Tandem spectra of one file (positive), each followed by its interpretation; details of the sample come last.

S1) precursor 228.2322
mz[57.0704]=95 <C4H9+>
mz[69.0702]=79 <C5H9+>
mz[71.0858]=86 <C5H11+>
mz[81.0700]=63 <C6H9+>
mz[83.0856]=51 <C6H11+>
mz[85.1012]=55 <C6H13+>
mz[88.0757]=130 <C4H10NO+>
mz[95.0855]=74 <C7H11+>
mz[97.1012]=45 <C7H13+>
mz[102.0913]=71 <C5H12NO+>
mz[164.9845]=112
mz[188.0003]=54
mz[191.1796]=41
mz[228.2322]=1000 <precursor>
ID: Tentatively Tetradecanamide, CCCCCCCCCCCCCC(N)=O or a related isomer (C14H29NO, [M+H]+). (p = 0.53). tR 460 s.
Ranked candidates for C14H29NO [M+H]+: Tetradecanamide, CCCCCCCCCCCCCC(N)=O 0.53 | not listed 0.47

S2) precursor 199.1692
mz[55.0547]=539 <C4H7+>
mz[57.0703]=396 <C4H9+>
mz[69.0702]=897 <C5H9+>
mz[74.0966]=496
mz[81.0700]=487 <C6H9+>
mz[83.0856]=1000 <C6H11+>
mz[97.1012]=705 <C7H13+>
mz[107.0855]=534 <C8H11+ (C4H12O2 lost)>
mz[117.9594]=961
mz[121.1011]=442 <C9H13+ (C3H10O2 lost)>
mz[135.9701]=343
mz[139.1117]=317 <C9H15O+ (C3H8O lost)>
mz[158.1539]=325
mz[163.1481]=874 <C12H19+ (2 H2O lost)>
ID: Tentatively 5-Dodecanolide, CCCCCCCC1CCCC(=O)O1 or a related isomer (C12H22O2, [M+H]+). (p = 0.68). tR 460 s.
Ranked candidates for C12H22O2 [M+H]+: 5-Dodecanolide, CCCCCCCC1CCCC(=O)O1 0.14 | gamma-Dodecalactone, CCCCCCCCC1CCC(=O)O1 0.08 | 5-heptyl-3-methyloxolan-2-one, CCCCCCCC1CC(C)C(=O)O1 0.05 | 7-Hexyloxepan-2-one, CCCCCCC1CCCCC(=O)O1 0.05 | not listed 0.68

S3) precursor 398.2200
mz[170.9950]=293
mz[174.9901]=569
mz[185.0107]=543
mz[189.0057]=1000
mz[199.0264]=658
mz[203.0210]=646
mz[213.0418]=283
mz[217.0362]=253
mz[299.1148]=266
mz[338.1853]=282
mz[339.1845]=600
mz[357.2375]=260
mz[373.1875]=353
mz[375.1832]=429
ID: No confident match or formula. tR 461 s.

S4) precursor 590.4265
mz[57.0703]=171 <C4H9+>
mz[71.0858]=331 <C5H11+>
mz[85.1012]=234 <C6H13+>
mz[87.0441]=120 <C4H7O2+>
mz[89.0597]=1000
mz[121.0647]=246 <C8H9O+>
mz[131.0702]=42 <C6H11O3+>
mz[133.0859]=599
mz[147.0805]=110 <C10H11O+>
mz[165.0909]=148 <C10H13O2+>
mz[177.1122]=139
mz[209.1167]=48 <C12H17O3+>
mz[247.2055]=192 <C17H27O+>
mz[291.2314]=276 <C19H31O2+>
ID: Tentatively CCCCCCCCCc1ccc(OCCOCCOCCOCCOCCOCCOCCOCCO)cc1 or a related isomer (C31H56O9, [M+NH4]+). (p = 0.52). tR 462 s.
Ranked candidates for C31H56O9 [M+NH4]+: CCCCCCCCCc1ccc(OCCOCCOCCOCCOCCOCCOCCOCCO)cc1 0.30 | CCCCCCC(C)(C)c1ccc(OCCOCCOCCOCCOCCOCCOCCOCCO)cc1 0.20 | not listed 0.50

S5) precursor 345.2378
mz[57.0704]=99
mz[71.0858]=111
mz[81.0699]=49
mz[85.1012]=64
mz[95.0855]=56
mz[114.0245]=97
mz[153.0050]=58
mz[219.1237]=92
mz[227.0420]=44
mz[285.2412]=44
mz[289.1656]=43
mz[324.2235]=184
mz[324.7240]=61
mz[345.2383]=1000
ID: Fragments with one fitting formula: 95.0855 C7H11+, 85.1012 C6H13+, 81.0699 C6H9+, 71.0858 C5H11+, 57.0704 C4H9+. tR 462 s.

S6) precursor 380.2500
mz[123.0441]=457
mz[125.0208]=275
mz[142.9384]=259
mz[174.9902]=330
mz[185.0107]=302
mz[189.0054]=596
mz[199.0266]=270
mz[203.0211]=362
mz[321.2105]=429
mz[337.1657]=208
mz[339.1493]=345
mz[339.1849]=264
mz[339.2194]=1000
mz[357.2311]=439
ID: Fragments with one fitting formula: 123.0441 C7H7O2+. tR 462 s.

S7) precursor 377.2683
mz[81.0700]=242 <C6H9+>
mz[93.0701]=262 <C7H9+>
mz[119.0856]=261 <C9H11+>
mz[121.1013]=252 <C9H13+>
mz[133.1012]=282 <C10H13+>
mz[135.1165]=255 <C10H15+>
mz[187.1483]=269 <C14H19+>
mz[201.1637]=332 <C15H21+>
mz[267.2103]=539 <C20H27+>
mz[285.2207]=737 <C20H29O+ (C3H8O3 lost)>
mz[335.1659]=289
mz[337.1818]=788
mz[355.1933]=432
mz[377.2681]=1000 <precursor>
ID: Composition C23H37O4+; not identified further. (p = 1.00). tR 463 s.

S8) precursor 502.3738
mz[57.0703]=177 <C4H9+>
mz[71.0858]=419 <C5H11+>
mz[85.1012]=236 <C6H13+>
mz[89.0597]=1000
mz[121.0647]=473 <C8H9O+>
mz[133.0859]=635
mz[147.0806]=121 <C10H11O+>
mz[165.0910]=392 <C10H13O2+>
mz[177.1120]=173
mz[209.1174]=129 <C12H17O3+>
mz[247.2055]=209 <C17H27O+>
mz[291.2314]=275
mz[359.2065]=321 <C18H31O7+>
mz[485.3466]=118 <C27H49O7+ (NH3 lost)>
ID: Tentatively CCCCCCCCCc1ccc(OCCOCCOCCOCCOCCOCCO)cc1 or a related isomer (C27H48O7, [M+NH4]+). (p = 0.51). tR 463 s.
Ranked candidates for C27H48O7 [M+NH4]+: CCCCCCC(C)(C)c1ccc(OCCOCCOCCOCCOCCOCCO)cc1 0.21 | CCCCCCCCCc1ccc(OCCOCCOCCOCCOCCOCCO)cc1 0.14 | not listed 0.65

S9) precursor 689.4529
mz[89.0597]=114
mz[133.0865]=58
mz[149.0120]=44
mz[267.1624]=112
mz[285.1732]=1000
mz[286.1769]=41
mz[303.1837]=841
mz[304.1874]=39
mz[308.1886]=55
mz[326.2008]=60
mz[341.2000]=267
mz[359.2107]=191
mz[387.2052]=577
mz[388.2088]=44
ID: Fragments with one fitting formula: 133.0865 C6H13O3+, 89.0597 C4H9O2+. tR 463 s.

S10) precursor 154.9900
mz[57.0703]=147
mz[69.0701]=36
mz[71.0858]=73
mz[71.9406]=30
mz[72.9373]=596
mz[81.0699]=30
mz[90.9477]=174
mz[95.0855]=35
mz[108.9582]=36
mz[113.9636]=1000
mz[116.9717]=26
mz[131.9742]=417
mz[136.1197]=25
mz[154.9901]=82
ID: Likely inorganic or metal-containing ion. (p = 0.80). tR 465 s.

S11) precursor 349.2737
mz[69.0703]=35 <C5H9+>
mz[71.0858]=31 <C5H11+>
mz[81.0699]=36 <C6H9+>
mz[83.0855]=26
mz[95.0854]=49 <C7H11+>
mz[107.0856]=35 <C8H11+>
mz[109.0648]=34 <C7H9O+>
mz[121.1011]=38 <C9H13+>
mz[123.0804]=209 <C8H11O+>
mz[179.1430]=657 <C12H19O+>
mz[180.1466]=29
mz[293.2106]=130 <C18H29O3+ (C4H8 lost)>
mz[331.2627]=49 <C22H35O2+ (H2O lost)>
mz[349.2736]=1000 <precursor>
ID: Tentatively 12,15-Epoxy-13,14-dimethyleicosa-10,12,14-trienoic acid, CCCCCc1oc(C=CCCCCCCCCC(=O)O)c(C)c1C or a related isomer (C22H36O3, [M+H]+). (p = 0.52). tR 466 s.
Ranked candidates for C22H36O3 [M+H]+: 12,15-Epoxy-13,14-dimethyleicosa-10,12,14-trienoic acid, CCCCCc1oc(C=CCCCCCCCCC(=O)O)c(C)c1C 0.47 | not listed 0.53

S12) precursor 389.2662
mz[285.1756]=35
mz[303.1893]=28
mz[349.1823]=23
mz[371.2559]=1000 <C22H36NaO3+ (H2O lost)>
mz[371.3037]=37
mz[372.2609]=114
ID: Ion formula probably C22H38NaO4+. This ion alone may not settle the call. (p = 0.66). tR 467 s.

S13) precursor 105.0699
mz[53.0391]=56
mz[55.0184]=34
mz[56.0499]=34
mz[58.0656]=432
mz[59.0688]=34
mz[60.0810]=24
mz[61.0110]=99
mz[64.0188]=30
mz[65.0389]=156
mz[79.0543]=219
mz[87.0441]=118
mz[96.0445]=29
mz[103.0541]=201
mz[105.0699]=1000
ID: Composition C8H9+; not identified further. This scan alone may not settle the call. tR 469 s.

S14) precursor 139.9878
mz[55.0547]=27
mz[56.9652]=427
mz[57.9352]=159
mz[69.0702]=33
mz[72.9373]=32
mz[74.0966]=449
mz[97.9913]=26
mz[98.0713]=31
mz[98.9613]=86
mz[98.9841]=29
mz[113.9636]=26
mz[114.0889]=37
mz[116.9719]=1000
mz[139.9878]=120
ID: Likely inorganic or metal-containing ion. (p = 0.80). tR 469 s.

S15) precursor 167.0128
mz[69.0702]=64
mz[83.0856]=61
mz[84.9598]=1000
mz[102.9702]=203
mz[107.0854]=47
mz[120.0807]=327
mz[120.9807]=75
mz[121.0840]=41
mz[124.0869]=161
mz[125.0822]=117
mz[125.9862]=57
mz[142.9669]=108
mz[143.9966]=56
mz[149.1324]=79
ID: Probably not a sample metabolite as such: calcium adduct ion, CaC5H7N2O2+. This scan alone may not settle the call. (p = 0.84). tR 469 s.

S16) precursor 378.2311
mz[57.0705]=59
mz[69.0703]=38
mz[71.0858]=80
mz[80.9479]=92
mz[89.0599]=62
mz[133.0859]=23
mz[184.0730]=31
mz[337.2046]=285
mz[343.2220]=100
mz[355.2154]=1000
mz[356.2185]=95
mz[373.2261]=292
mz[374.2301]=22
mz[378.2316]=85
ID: Fragments with one fitting formula: 89.0599 C4H9O2+, 71.0858 C5H11+, 57.0705 C4H9+. tR 471 s.

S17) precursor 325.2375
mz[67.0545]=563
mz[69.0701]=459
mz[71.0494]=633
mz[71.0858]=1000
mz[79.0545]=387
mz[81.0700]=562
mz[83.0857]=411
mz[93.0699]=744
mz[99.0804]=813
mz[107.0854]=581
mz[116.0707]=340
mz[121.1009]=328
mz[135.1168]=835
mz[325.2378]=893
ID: Fragments with one fitting formula: 135.1168 C10H15+, 121.1009 C9H13+, 116.0707 C5H10NO2+, 107.0854 C8H11+, 99.0804 C6H11O+, 93.0699 C7H9+, 83.0857 C6H11+, 81.0700 C6H9+, 79.0545 C6H7+, 71.0858 C5H11+, 71.0494 C4H7O+, 69.0701 C5H9+, 67.0545 C5H7+. tR 471 s.

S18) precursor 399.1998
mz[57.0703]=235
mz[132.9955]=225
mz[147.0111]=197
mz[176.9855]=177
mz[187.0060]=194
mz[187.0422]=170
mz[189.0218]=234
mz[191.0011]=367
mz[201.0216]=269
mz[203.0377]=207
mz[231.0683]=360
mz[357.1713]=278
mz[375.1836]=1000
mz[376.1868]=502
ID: Ion formula probably C18H32NaO8+. The call may need more than this one scan. Some main peaks are unassigned, so the spectrum may be mixed. tR 471 s.

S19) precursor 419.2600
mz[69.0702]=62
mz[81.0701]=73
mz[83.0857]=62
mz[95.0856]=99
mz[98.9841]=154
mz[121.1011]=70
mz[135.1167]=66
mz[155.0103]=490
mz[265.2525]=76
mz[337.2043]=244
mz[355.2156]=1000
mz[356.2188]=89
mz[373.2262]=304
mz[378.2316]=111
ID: Fragments with one fitting formula: 135.1167 C10H15+, 121.1011 C9H13+, 95.0856 C7H11+, 83.0857 C6H11+, 81.0701 C6H9+, 69.0702 C5H9+. tR 472 s.

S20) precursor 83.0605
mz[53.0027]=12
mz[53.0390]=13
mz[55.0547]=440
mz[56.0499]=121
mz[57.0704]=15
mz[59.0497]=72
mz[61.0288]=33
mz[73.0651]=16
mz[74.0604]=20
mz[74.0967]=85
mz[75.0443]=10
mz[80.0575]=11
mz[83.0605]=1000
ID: C4H7N2+; most likely C4H6N2 as [M+H]+. No structure assigned. tR 473 s.

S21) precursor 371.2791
mz[57.0703]=485 <C4H9+>
mz[67.0544]=110 <C5H7+>
mz[69.0701]=136 <C5H9+>
mz[71.0858]=349 <C5H11+>
mz[81.0700]=183 <C6H9+>
mz[83.0856]=177 <C6H11+>
mz[85.1013]=286 <C6H13+>
mz[95.0855]=545 <C7H11+>
mz[97.1012]=88 <C7H13+>
mz[109.1012]=419 <C8H13+>
mz[123.1167]=91 <C9H15+>
mz[183.1744]=443 <C12H23O+>
mz[299.2213]=1000 <C17H31O4+ (C4H8O lost)>
mz[300.2236]=109
ID: Ion formula probably C21H39O5+. tR 474 s.

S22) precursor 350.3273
mz[57.0703]=782 <C4H9+>
mz[71.0858]=792 <C5H11+>
mz[81.0701]=110 <C6H9+>
mz[85.1012]=399 <C6H13+>
mz[89.0597]=1000
mz[95.0851]=102 <C7H11+>
mz[123.0804]=95 <C8H11O+>
mz[133.0857]=302
mz[140.0706]=87
mz[151.0966]=913 <C6H15O4+>
mz[179.1423]=138 <C12H19O+>
mz[304.2608]=87
mz[309.1383]=132
mz[333.2997]=123 <C19H41O4+ (NH3 lost)>
ID: Tentatively 2-[2-(2-tridecoxyethoxy)ethoxy]ethanol, CCCCCCCCCCCCCOCCOCCOCCO or a related isomer (C19H40O4, [M+NH4]+). Class: Organooxygen compounds. (p = 0.56). tR 475 s.
Ranked candidates for C19H40O4 [M+NH4]+: 2-[2-(2-tridecoxyethoxy)ethoxy]ethanol, CCCCCCCCCCCCCOCCOCCOCCO 0.56 | 2-[2-[2-(11-methyldodecoxy)ethoxy]ethoxy]ethanol, CC(C)CCCCCCCCCCOCCOCCOCCO 0.07 | not listed 0.37

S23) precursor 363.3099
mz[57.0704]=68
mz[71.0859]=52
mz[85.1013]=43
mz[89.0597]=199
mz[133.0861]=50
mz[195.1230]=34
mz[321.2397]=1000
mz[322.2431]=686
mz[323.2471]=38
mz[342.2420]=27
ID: Composition C20H43O5+; not identified further. Some main peaks are unassigned, so the spectrum may be mixed. tR 475 s.

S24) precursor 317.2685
mz[55.0547]=157 <C4H7+>
mz[57.0703]=1000 <C4H9+>
mz[67.0546]=274 <C5H7+>
mz[69.0702]=579 <C5H9+>
mz[71.0858]=846 <C5H11+>
mz[81.0700]=772 <C6H9+>
mz[83.0857]=483 <C6H11+>
mz[85.1012]=481 <C6H13+>
mz[95.0855]=954 <C7H11+>
mz[97.1012]=394 <C7H13+>
mz[109.1011]=503 <C8H13+>
mz[111.1168]=286 <C8H15+>
mz[123.1169]=329 <C9H15+>
mz[299.2576]=884 <C18H35O3+ (H2O lost)>
ID: A weak lead: MG 15:0, C18H36O4, [M+H]+. (p = 0.67). tR 476 s.

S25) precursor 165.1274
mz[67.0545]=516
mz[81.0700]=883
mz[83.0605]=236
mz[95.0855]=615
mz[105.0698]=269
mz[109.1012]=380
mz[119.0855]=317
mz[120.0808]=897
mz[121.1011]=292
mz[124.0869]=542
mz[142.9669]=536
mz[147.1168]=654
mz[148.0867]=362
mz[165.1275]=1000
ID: Neutral losses: H2O to 147.1168, C2H6O to 119.0855. Fragments with one fitting formula: 147.1168 C11H15+, 124.0869 C6H10N3+, 121.1011 C9H13+, 120.0808 C8H10N+, 119.0855 C9H11+, 109.1012 C8H13+, 105.0698 C8H9+, 95.0855 C7H11+, 81.0700 C6H9+, 67.0545 C5H7+. Commonly read as 120.0808 (phenylalanine immonium), though other structures fit. tR 476 s.

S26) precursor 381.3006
mz[55.0547]=213 <C4H7+>
mz[57.0703]=231 <C4H9+>
mz[67.0547]=463 <C5H7+>
mz[69.0702]=521 <C5H9+>
mz[71.0494]=935 <C4H7O+>
mz[81.0701]=655 <C6H9+>
mz[83.0857]=706 <C6H11+>
mz[93.0699]=264 <C7H9+>
mz[95.0855]=601 <C7H11+>
mz[97.1012]=388 <C7H13+>
mz[121.1010]=620 <C9H13+>
mz[135.1169]=415 <C10H15+>
mz[145.0859]=311 <C7H13O3+>
mz[381.2996]=1000 <precursor>
ID: Ion formula probably C23H41O4+. tR 476 s.

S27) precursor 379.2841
mz[81.0700]=287 <C6H9+>
mz[93.0699]=237 <C7H9+>
mz[95.0855]=320 <C7H11+>
mz[107.0855]=217 <C8H11+>
mz[119.0855]=249 <C9H11+>
mz[121.1011]=414 <C9H13+>
mz[133.1011]=282 <C10H13+>
mz[135.1167]=262 <C10H15+>
mz[149.1325]=221 <C11H17+>
mz[161.1325]=310 <C12H17+>
mz[163.1481]=225 <C12H19+>
mz[175.1482]=294 <C13H19+>
mz[287.2365]=1000 <C20H31O+ (C3H8O3 lost)>
mz[379.2842]=825 <precursor>
ID: C23H39O4+; most likely C23H38O4 as [M+H]+. No structure assigned. (p = 0.98). tR 478 s.

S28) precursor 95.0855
mz[53.0390]=28
mz[53.9979]=100
mz[54.0343]=124
mz[55.0547]=197 <C4H7+ (C3H4 lost)>
mz[65.0389]=39 <C5H5+ (C2H6 lost)>
mz[67.0545]=729 <C5H7+ (C2H4 lost)>
mz[71.0294]=73
mz[72.0280]=46
mz[80.0345]=20
mz[91.0541]=21
mz[93.0698]=146
mz[95.0855]=1000 <precursor>
ID: Composition C7H11+; not identified further. This scan alone may not settle the call. (p = 0.93). tR 479 s.

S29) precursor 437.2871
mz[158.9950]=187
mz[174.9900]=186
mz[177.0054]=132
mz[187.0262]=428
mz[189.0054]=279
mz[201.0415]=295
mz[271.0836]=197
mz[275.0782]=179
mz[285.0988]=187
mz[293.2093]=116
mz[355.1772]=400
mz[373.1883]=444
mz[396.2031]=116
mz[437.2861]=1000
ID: Composition C23H42NaO6+; not identified further. This ion alone may not settle the call. Some main peaks are unassigned, so the spectrum may be mixed. tR 479 s.

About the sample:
Species: Escherichia coli
Acquired on: Q Exactive
Preparation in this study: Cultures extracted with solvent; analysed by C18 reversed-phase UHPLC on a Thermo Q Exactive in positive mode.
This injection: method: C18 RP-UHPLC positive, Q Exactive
Project: cheese cultures - Jan 2018
